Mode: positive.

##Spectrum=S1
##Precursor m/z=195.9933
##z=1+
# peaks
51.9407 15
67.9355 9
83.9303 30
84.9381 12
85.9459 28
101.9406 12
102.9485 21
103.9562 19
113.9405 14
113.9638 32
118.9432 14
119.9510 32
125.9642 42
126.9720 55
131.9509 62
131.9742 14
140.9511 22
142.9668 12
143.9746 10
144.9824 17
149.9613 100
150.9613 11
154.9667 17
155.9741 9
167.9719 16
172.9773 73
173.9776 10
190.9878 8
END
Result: Likely inorganic or metal-containing ion. Confidence 0.80. Retention time: 8.4 min.

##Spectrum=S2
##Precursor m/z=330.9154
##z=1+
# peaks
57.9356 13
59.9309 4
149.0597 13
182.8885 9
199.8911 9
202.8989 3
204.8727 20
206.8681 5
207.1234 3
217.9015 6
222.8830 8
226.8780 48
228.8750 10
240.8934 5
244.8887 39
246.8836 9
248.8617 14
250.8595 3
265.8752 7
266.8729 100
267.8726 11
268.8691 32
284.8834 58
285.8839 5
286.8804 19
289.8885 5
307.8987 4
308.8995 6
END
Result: Likely inorganic or metal-containing ion. Confidence 0.80. Retention time: 8.4 min.

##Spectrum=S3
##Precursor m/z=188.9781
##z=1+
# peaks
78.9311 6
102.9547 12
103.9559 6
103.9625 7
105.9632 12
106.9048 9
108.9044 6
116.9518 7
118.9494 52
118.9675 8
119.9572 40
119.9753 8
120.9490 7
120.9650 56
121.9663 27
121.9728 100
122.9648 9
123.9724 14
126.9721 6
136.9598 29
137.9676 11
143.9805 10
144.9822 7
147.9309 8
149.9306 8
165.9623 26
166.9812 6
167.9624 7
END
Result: Likely inorganic or metal-containing ion. Confidence 0.80. Retention time: 8.4 min.

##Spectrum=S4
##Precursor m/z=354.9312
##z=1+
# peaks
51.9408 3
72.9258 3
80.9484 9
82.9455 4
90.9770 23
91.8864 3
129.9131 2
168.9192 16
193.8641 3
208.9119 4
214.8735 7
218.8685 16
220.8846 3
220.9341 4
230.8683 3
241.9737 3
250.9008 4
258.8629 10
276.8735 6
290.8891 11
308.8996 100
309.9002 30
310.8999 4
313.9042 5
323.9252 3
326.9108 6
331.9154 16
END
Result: Likely inorganic or metal-containing ion. Confidence 0.80. Retention time: 8.4 min.

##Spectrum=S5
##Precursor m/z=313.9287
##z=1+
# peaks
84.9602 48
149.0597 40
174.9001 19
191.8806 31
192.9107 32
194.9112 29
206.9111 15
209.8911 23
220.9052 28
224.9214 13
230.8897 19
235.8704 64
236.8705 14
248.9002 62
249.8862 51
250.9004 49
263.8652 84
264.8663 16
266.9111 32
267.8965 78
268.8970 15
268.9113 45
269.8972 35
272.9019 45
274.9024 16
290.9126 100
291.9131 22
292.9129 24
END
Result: Likely inorganic or metal-containing ion. Confidence 0.80. Retention time: 8.4 min.

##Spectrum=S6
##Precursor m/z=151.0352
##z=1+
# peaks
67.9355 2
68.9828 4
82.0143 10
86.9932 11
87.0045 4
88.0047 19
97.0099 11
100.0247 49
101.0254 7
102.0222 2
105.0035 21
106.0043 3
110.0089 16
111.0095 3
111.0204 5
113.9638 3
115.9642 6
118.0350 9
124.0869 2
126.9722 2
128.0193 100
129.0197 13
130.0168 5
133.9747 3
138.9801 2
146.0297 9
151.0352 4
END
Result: Reads as magnesium adduct ion (MgC5H7N2O2+). Confidence 0.79. Retention time: 8.4 min.

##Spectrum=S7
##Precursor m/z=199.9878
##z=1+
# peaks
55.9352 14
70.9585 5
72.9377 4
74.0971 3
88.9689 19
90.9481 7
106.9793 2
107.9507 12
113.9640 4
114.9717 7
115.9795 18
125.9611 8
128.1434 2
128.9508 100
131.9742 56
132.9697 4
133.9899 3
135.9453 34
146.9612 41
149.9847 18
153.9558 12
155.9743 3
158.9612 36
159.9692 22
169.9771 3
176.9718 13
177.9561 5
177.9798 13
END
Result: Likely inorganic or metal-containing ion. Confidence 0.80. Retention time: 8.4 min.

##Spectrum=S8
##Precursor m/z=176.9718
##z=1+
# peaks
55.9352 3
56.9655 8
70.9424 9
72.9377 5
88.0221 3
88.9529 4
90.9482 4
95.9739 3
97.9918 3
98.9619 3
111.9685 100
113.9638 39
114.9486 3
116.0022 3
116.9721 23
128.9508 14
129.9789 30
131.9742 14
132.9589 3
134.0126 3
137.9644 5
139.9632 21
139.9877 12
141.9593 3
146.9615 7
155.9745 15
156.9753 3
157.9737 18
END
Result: Likely inorganic or metal-containing ion. Confidence 0.80. Retention time: 8.4 min.

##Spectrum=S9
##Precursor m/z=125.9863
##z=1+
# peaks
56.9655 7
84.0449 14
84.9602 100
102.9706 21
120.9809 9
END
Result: Reads as calcium adduct ion (CaC3H4NO2+). Confidence 0.65. Retention time: 8.4 min.

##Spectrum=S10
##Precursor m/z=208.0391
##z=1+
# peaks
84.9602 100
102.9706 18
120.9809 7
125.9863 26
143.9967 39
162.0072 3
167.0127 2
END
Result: Reads as calcium adduct ion (CaC7H10N3O2+). Confidence 0.80. Retention time: 8.4 min.

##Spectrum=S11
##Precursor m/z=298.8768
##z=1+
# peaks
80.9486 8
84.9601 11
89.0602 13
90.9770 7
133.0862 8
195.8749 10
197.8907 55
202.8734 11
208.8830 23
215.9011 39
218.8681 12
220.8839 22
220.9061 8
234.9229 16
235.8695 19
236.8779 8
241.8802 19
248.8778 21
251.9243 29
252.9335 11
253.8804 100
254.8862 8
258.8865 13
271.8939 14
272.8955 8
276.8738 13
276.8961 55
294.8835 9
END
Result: Likely inorganic or metal-containing ion. Confidence 0.80. Retention time: 8.4 min.

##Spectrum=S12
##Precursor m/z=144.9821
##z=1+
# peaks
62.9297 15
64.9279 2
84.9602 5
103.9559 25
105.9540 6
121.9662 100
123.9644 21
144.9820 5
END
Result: Likely inorganic or metal-containing ion. Confidence 0.80. Retention time: 8.5 min.

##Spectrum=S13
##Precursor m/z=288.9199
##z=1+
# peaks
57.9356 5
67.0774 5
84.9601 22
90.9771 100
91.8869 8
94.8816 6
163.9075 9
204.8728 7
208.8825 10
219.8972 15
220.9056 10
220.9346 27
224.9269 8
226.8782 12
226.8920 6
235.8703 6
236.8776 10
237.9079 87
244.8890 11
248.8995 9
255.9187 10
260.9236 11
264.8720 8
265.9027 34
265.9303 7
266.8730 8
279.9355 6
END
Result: Likely inorganic or metal-containing ion. Confidence 0.80. Retention time: 8.5 min.

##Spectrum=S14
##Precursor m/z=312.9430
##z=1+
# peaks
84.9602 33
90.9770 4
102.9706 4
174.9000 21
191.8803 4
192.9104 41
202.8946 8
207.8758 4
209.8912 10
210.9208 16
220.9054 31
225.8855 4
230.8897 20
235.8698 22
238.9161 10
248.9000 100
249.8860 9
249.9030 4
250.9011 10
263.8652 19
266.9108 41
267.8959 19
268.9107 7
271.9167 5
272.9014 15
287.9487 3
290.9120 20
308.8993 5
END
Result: Likely inorganic or metal-containing ion. Confidence 0.80. Retention time: 8.5 min.

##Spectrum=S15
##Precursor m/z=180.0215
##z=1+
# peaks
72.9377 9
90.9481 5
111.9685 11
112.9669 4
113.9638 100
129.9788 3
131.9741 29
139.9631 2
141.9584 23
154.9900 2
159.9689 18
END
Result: Likely inorganic or metal-containing ion. Confidence 0.80. Retention time: 8.5 min.

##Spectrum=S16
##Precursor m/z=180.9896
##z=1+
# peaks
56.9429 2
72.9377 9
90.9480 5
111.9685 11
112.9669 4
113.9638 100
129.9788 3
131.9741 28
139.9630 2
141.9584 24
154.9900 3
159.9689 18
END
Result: Likely inorganic or metal-containing ion. Confidence 0.80. Retention time: 8.5 min.

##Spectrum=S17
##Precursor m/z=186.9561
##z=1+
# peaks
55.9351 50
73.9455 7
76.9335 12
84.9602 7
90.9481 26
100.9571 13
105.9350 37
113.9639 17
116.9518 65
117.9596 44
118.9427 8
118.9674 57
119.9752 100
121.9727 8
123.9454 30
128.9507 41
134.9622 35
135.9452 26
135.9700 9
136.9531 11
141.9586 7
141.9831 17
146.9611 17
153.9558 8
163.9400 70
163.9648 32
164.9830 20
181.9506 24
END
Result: Likely inorganic or metal-containing ion. Confidence 0.80. Retention time: 8.5 min.

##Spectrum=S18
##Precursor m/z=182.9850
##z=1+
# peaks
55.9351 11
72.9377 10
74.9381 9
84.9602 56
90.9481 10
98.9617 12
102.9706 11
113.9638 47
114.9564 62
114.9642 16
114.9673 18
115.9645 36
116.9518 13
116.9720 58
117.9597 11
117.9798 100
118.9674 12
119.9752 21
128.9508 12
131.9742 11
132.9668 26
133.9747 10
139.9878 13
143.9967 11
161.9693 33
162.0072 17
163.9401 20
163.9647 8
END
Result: Likely inorganic or metal-containing ion. Confidence 0.80. Retention time: 8.5 min.

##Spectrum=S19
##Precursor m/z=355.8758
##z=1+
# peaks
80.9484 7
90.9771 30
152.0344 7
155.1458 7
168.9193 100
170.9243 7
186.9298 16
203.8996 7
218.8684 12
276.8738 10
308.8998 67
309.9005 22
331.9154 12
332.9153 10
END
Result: Likely inorganic or metal-containing ion. Confidence 0.80. Retention time: 8.5 min.

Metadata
Organism or sample type: Homo sapiens
Instrument: Q Exactive
Run details: material: blood plasma
Project: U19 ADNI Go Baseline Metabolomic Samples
